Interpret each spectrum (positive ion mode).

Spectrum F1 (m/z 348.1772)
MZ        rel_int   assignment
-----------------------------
84.0434   0.32      C4H6NO+
84.0809   0.24      C5H10N+
86.0957   1.00      C5H12N+
120.0812  0.62
126.0549  0.25      C6H8NO2+
132.1017  0.37      C6H14NO2+
136.0756  0.34      C8H10NO+
143.0835  0.26
173.1306  0.27
183.1134  0.25      C9H15N2O2+ (C5H11NO5 lost)
185.1654  0.22      C10H21N2O+ (C4H5NO6 lost)
188.0723  0.25
189.0878  0.33      C7H13N2O4+ (C7H13NO3 lost)
201.1262  0.77      C12H15N3+•
Which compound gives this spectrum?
[M+H]+ of C14H25N3O7; a weak lead is Ser-Glu-Ile, CCC(C)C(NC(=O)C(CCC(=O)O)NC(=O)C(N)CO)C(=O)O or something close to it. Elutes at 0.7 min.
Candidates for C14H25N3O7 [M+H]+, with the chance of each: 0.10 Ser-Glu-Ile, CCC(C)C(NC(=O)C(CCC(=O)O)NC(=O)C(N)CO)C(=O)O | 0.90 other

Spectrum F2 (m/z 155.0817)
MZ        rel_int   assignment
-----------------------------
81.0078   0.04
81.0410   0.07
82.0559   0.04
95.0602   1.00      C5H7N2+ (C2H4O2 lost)
96.0671   0.10
109.0541  0.04
109.0756  0.31      C6H9N2+ (CH2O2 lost)
110.0343  0.09
110.0817  0.17
136.0101  0.07
136.0759  0.04
137.0699  0.06      C7H9N2O+ (H2O lost)
155.0818  0.16      precursor
What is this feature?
Ion C7H11N2O2+, likely [M+H]+ of C7H10N2O2; structure open. Elutes at 0.3 min.
Candidates for C7H10N2O2 [M+H]+, with the chance of each: 0.15 3-(3-methylimidazol-4-yl)propanoic acid, Cn1cncc1CCC(=O)O | 0.85 other

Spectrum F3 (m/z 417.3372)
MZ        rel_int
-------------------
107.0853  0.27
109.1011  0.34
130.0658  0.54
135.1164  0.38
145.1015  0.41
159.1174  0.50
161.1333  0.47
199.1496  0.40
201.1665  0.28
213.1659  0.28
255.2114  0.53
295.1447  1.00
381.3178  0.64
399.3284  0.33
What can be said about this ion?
Small ions: 161.1333 C12H17+, 159.1174 C12H15+, 145.1015 C11H13+, 135.1164 C10H15+, 130.0658 C9H8N+, 109.1011 C8H13+, 107.0853 C8H11+. Elutes at 4.6 min.

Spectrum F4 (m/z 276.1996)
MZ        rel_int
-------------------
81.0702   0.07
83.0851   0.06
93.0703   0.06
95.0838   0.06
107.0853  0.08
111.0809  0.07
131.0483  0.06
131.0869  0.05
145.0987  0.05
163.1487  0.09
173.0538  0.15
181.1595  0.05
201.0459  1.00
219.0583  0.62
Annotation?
Small ions: 83.0851 C6H11+. Elutes at 4.3 min.

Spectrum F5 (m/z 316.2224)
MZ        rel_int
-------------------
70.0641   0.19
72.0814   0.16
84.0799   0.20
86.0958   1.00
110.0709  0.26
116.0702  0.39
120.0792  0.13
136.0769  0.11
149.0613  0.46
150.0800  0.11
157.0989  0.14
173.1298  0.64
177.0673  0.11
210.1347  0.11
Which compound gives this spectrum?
Small ions: 116.0702 C5H10NO2+, 110.0709 C5H8N3+, 86.0958 C5H12N+, 84.0799 C5H10N+, 72.0814 C4H10N+, 70.0641 C4H8N+. Elutes at 1.5 min.

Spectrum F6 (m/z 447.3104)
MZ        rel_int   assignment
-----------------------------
109.1004  0.06      C8H13+
121.0999  0.07
147.1179  0.12
149.0959  0.05      C10H13O+
151.0768  0.06
159.1181  0.12
161.1332  0.18      C12H17+
173.1327  0.10      C13H17+
187.1463  0.05
255.2112  1.00      C19H27+ (C8H16O5 lost)
256.2144  0.23
273.2224  0.73      C19H29O+ (C8H14O4 lost)
274.2256  0.14
447.3120  0.10      precursor
What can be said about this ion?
Ion C27H43O5+, likely [M+H]+ of C27H42O5; structure open. A better scan would help confirm this. Elutes at 5.7 min.
Candidates for C27H42O5 [M+H]+, with the chance of each: 0.09 CC1COC2(OC3CC4C5CCC6CC(O)CCC6(C)C5CCC4(C)C3C2C)C(O)C1=O | 0.06 CC1C2C(CC3C4CCC5CC(O)CCC5(C)C4CCC32C)OC12CCC(C(=O)O)CO2 (in silico) | 0.85 other

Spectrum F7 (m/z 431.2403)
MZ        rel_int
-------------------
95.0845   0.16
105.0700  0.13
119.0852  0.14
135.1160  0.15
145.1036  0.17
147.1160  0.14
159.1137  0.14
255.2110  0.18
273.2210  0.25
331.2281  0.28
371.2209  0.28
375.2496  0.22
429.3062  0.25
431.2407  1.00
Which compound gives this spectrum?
Small ions: 147.1160 C11H15+, 135.1160 C10H15+, 119.0852 C9H11+, 105.0700 C8H9+. Elutes at 5.3 min.

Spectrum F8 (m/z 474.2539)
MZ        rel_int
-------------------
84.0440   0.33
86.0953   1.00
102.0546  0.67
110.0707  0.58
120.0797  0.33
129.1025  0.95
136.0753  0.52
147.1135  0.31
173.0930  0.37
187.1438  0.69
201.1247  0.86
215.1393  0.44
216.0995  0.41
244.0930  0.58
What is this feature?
Small ions: 129.1025 C6H13N2O+, 110.0707 C5H8N3+, 102.0546 C4H8NO2+, 84.0440 C4H6NO+. Elutes at 2.5 min.

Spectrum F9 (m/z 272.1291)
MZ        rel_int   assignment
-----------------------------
107.0464  0.05
196.1129  0.06      C14H14N+ (C2H4O3 lost)
197.0848  0.07
198.0919  0.17      C13H12NO+ (C3H6O2 lost)
199.0988  0.34      C13H13NO+•
200.1087  0.07
211.0995  0.12      C14H13NO+•
212.1086  0.58
213.1144  0.17
226.1217  0.16      C15H16NO+ (CH2O2 lost)
254.1203  0.08
257.1047  0.43      C15H15NO3+•
258.1104  0.08
272.1288  1.00      precursor
Which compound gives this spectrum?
Ion C16H18NO3+, likely [M+H]+ of C16H17NO3; structure open. Elutes at 3.9 min.

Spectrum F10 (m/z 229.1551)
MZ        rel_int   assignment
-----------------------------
70.0643   0.11      C4H8N+ (C7H13NO3 lost)
72.0806   0.11      C4H10N+ (C7H11NO3 lost)
86.0956   0.28      C5H12N+ (C6H9NO3 lost)
116.0706  0.38      C5H10NO2+ (C6H11NO lost)
130.0643  0.16      C9H8N+ (C2H13NO3 lost)
143.0732  0.49      C10H9N+•
144.0808  0.21      C10H10N+ (CH11NO3 lost)
146.0623  0.15
154.0643  0.17
156.0818  0.15
157.0881  0.19      C11H11N+•
158.0970  1.00      C11H12N+ (H9NO3 lost)
159.0967  0.10
168.0809  0.25
Which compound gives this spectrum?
Ion C11H21N2O3+, likely [M+H]+ of C11H20N2O3; structure open. Class: Carboxylic acids and derivatives. A better scan would help confirm this. Elutes at 1.5 min.
Candidates for C11H20N2O3 [M+H]+, with the chance of each: 0.12 Leucylproline, CC(C)CC(N)C(=O)N1CCCC1C(=O)O | 0.88 other

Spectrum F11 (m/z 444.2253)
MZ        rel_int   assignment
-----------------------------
107.0851  0.19      C8H11+
119.0857  0.13      C9H11+
133.1000  0.17      C10H13+
145.1007  0.18      C11H13+
147.1172  0.22      C11H15+
148.0740  0.32      C7H11NNaO+
180.1044  0.14
202.0848  0.53
206.0477  0.14
240.2344  0.16
315.1706  0.73
317.1267  0.18
327.1658  0.21      C17H24N2NaO3+ (C8H7N lost)
444.2263  1.00      precursor
What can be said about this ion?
Ion C25H31N3NaO3+, likely [M+Na]+ of C25H31N3O3; structure open. This ion alone may not settle the call. Elutes at 4.4 min.

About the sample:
Organism: Homo sapiens
Mass spectrometer: maXis
Method: positive polarity, maXis Q-TOF
Material: homogenized human fecal material
Dataset: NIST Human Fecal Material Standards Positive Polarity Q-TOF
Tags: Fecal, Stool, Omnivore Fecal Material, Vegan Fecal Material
